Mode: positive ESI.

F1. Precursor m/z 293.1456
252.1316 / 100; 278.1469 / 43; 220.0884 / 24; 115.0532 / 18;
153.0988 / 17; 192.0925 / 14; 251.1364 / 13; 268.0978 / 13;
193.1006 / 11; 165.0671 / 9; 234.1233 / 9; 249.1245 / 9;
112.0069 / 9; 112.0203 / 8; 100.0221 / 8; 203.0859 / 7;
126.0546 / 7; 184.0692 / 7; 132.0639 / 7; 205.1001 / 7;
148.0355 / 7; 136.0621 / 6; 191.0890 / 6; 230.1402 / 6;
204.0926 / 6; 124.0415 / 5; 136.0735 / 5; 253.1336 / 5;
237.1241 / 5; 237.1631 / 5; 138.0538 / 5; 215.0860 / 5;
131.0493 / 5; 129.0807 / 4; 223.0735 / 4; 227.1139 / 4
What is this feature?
Neutral losses: C2H2O to 251.1364. Low-mass fragments fit 132.0639 C5H10NO3+. No confident formula. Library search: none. Eluted at 126 s.

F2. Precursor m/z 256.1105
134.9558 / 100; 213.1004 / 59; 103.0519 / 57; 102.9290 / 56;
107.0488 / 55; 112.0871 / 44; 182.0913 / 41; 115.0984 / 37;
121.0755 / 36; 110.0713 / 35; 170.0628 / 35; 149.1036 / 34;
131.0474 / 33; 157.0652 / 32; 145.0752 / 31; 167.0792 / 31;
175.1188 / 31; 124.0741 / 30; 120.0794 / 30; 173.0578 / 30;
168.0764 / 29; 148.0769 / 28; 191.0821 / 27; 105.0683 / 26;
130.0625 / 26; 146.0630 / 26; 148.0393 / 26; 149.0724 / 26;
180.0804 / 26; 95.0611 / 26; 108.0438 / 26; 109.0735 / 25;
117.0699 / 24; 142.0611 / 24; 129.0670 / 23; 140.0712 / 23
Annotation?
Low-mass fragments fit 95.0611 C5H7N2+. No confident formula. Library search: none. Eluted at 138 s.

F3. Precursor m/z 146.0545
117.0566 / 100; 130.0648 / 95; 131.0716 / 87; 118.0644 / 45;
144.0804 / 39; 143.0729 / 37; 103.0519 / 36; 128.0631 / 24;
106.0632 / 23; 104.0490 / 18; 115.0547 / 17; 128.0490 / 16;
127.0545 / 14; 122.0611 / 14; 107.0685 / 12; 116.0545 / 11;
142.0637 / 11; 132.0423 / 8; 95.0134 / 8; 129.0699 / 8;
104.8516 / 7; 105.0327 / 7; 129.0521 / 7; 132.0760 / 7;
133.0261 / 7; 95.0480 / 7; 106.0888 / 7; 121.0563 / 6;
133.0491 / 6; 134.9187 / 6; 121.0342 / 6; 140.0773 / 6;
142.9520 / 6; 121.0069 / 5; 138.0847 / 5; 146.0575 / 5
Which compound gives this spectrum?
Low-mass fragments fit 107.0685 C4H11O3+. No confident formula. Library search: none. Eluted at 169 s.

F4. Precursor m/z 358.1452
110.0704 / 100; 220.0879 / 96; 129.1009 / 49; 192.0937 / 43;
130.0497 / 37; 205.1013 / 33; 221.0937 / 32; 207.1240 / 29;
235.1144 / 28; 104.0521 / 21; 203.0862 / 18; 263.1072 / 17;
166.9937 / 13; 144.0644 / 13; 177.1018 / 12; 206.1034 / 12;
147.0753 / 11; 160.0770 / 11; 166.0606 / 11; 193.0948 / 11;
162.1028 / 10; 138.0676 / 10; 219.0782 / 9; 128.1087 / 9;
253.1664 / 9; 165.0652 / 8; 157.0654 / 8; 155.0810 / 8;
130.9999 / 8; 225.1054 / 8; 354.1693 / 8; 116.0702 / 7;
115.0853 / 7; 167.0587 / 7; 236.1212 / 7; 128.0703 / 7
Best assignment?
Low-mass fragments fit 116.0702 C5H10NO2+, 115.0853 C5H11N2O+. No confident formula. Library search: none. Eluted at 200 s.

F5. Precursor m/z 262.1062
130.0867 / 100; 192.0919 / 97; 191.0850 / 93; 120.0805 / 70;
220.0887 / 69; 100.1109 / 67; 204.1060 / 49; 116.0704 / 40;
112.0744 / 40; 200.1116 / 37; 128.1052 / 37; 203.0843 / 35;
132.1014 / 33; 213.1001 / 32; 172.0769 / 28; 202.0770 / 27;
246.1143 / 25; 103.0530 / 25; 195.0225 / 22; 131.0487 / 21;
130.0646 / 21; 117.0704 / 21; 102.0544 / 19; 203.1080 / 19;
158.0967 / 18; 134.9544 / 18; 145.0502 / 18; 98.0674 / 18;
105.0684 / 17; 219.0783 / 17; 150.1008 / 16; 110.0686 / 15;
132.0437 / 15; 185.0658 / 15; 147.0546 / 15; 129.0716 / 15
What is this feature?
Neutral losses: C5H8O4 to 130.0646. Low-mass fragments fit 120.0805 C8H10N+, 116.0704 C5H10NO2+, 102.0544 C4H8NO2+, 100.1109 C6H14N+. No confident formula. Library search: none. Eluted at 216 s.

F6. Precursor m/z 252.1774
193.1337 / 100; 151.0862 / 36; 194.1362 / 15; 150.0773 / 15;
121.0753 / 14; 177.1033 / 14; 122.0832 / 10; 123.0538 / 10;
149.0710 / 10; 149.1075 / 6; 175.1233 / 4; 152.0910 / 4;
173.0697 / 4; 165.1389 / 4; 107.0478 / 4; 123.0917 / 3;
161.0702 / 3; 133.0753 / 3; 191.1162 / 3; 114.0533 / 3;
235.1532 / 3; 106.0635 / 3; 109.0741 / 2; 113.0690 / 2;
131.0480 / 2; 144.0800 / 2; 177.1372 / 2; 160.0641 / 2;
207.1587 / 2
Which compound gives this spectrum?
No confident formula. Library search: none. Eluted at 225 s.

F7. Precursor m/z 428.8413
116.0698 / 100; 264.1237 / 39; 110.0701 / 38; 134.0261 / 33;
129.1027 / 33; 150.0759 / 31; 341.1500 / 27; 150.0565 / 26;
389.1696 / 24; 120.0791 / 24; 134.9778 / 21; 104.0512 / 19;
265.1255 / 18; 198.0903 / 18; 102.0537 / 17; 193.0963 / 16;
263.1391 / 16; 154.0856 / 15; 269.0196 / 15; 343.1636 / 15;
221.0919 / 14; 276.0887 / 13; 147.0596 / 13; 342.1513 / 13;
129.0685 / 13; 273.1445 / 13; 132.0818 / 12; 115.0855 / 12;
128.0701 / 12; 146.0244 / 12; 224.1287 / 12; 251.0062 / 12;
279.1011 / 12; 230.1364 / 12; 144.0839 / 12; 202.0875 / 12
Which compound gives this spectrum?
Low-mass fragments fit 116.0698 C5H10NO2+, 115.0855 C5H11N2O+, 102.0537 C4H8NO2+. No confident formula. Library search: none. Eluted at 226 s.

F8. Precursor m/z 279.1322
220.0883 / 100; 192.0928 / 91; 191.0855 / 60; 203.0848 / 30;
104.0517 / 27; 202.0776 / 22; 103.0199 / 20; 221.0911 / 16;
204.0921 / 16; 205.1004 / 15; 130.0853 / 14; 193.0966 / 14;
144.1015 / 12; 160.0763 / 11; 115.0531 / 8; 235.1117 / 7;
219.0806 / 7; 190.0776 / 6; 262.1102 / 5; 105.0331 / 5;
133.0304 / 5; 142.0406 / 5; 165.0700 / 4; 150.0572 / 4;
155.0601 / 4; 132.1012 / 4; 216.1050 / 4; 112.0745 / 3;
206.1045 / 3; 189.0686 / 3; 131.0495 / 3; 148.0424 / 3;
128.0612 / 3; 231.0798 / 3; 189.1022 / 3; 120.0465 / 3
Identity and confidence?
Ranked ion formulas (unconfirmed): C11H23N2O4S+ 0.21. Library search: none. Eluted at 230 s.

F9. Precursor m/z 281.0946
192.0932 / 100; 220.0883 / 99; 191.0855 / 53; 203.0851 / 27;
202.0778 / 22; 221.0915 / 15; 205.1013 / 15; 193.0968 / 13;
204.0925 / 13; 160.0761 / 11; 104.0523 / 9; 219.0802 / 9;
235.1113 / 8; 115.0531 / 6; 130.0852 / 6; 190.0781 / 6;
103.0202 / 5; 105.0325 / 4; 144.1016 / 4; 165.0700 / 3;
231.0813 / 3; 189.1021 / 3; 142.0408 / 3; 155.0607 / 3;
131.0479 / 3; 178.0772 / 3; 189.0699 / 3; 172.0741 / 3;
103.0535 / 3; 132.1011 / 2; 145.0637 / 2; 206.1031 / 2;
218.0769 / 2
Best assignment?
Reads as calcium adduct ion (CaC14H22OCl+). Confidence 0.53. Eluted at 233 s.

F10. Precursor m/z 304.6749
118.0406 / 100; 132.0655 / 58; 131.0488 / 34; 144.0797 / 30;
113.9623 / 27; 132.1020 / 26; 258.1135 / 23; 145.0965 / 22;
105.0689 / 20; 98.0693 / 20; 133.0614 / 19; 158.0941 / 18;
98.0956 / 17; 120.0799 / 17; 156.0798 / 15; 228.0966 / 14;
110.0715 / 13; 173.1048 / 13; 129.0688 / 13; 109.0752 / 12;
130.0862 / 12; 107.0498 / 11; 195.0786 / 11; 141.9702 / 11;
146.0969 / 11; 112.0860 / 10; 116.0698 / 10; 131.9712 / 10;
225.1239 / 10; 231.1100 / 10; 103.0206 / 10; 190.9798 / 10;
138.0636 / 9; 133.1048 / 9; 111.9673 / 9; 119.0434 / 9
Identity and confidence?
Low-mass fragments fit 98.0956 C6H12N+. No confident formula. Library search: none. Eluted at 233 s.

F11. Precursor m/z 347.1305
128.1062 / 100 <C7H14NO+>; 132.1013 / 41 <C6H14NO2+>; 174.1124 / 20; 156.1014 / 11 <C8H14NO2+>;
129.1097 / 7; 137.0228 / 5 <C7H5O3+>; 211.1189 / 5 <C9H15N4O2+>; 95.0591 / 5 <C5H7N2+>;
128.0810 / 3; 112.0862 / 3; 133.1045 / 3
What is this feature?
Tentative composition C16H19N4O5+. This scan alone may not settle the call. Confidence 0.55. Eluted at 234 s.
Chance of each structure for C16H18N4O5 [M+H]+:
CC1OC(c2cccc(O)c2O)=NC1C(=O)N(O)CCc1c[nH]cn1 16%
OPV, CC1ON(CCc2cnc[nH]2)C(=O)C1NC(=O)c1cccc(O)c1O 12%
not listed 72%

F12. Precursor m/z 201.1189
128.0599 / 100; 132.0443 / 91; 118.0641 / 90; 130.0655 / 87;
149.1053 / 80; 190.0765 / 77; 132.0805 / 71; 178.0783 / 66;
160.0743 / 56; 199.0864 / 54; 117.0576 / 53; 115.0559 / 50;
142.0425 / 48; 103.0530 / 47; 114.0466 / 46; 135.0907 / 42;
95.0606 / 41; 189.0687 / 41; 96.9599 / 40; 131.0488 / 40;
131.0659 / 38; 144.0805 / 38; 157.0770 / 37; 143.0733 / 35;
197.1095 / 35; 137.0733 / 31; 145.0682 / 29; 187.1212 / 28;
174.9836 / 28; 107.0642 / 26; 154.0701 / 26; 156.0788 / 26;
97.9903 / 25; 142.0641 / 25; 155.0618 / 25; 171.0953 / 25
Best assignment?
Low-mass fragments fit 95.0606 C5H7N2+. No confident formula. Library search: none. Eluted at 246 s.

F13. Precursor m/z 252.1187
129.0692 / 100 <C10H9+>; 133.0641 / 31 <C9H9O+>; 115.0535 / 18 <C9H7+>; 128.0614 / 17;
157.0647 / 13 <C11H9O+ loss of C2H9NO3>; 132.0803 / 10 <C9H10N+>; 130.0722 / 9; 174.0914 / 6 <C11H12NO+ loss of C2H6O3>;
150.0907 / 5 <C9H12NO+>; 192.1019 / 5 <C11H14NO2+ loss of C2H4O2>; 105.0687 / 4 <C8H9+>; 155.0597 / 4;
175.0750 / 3; 134.0674 / 3; 234.1123 / 2; 158.0682 / 2
Best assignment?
Tentative composition C13H18NO4+. Another ion of the same compound would help confirm this. Confidence 0.65. Eluted at 248 s.

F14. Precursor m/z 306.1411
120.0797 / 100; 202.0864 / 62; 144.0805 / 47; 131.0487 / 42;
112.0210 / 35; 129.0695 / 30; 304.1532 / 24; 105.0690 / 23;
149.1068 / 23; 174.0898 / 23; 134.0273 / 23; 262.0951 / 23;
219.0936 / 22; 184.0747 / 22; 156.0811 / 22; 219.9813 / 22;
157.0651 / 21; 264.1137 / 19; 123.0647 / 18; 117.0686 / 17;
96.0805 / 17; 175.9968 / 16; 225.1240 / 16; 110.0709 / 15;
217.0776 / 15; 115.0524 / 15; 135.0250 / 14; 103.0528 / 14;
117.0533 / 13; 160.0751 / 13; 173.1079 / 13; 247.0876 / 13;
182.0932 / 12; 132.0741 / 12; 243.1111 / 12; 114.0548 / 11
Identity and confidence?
Low-mass fragments fit 117.0533 C5H9O3+, 114.0548 C5H8NO2+. Ranked ion formulas (unconfirmed): C13H25NO5P+ 0.10. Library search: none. Eluted at 250 s.

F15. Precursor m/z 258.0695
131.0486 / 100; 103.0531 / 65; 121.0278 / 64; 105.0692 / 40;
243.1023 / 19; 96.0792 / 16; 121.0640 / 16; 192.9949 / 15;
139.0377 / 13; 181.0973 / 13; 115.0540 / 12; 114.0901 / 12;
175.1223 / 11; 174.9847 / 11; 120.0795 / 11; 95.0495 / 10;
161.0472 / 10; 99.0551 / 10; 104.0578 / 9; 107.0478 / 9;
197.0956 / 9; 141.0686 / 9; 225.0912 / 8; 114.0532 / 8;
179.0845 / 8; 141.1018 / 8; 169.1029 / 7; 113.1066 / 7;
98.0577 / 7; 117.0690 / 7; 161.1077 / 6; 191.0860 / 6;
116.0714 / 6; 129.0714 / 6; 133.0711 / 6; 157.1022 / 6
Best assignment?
Ranked ion formulas (unconfirmed): C9H12N3O6+ 0.38. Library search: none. Eluted at 254 s.

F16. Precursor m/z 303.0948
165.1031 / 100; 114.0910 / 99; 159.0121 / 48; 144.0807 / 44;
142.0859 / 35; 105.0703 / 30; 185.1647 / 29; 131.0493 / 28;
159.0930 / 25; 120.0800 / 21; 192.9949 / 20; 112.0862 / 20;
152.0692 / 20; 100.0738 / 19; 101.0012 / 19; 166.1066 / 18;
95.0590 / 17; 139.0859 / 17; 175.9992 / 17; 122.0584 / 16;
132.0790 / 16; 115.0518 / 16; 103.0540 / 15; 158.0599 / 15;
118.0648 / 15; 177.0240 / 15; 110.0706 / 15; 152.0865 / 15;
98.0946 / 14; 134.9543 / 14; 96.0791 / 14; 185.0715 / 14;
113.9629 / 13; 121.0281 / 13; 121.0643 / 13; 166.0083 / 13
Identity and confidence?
Low-mass fragments fit 98.0946 C6H12N+. No confident formula. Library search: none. Eluted at 260 s.

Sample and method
Organism or sample type: Photorhabdus or Xenorhabdus
Mass spectrometer: impact
Preparation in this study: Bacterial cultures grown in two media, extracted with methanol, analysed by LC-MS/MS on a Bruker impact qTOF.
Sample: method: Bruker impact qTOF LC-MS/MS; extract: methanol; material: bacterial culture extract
Title: PhotoXeno Thai screen
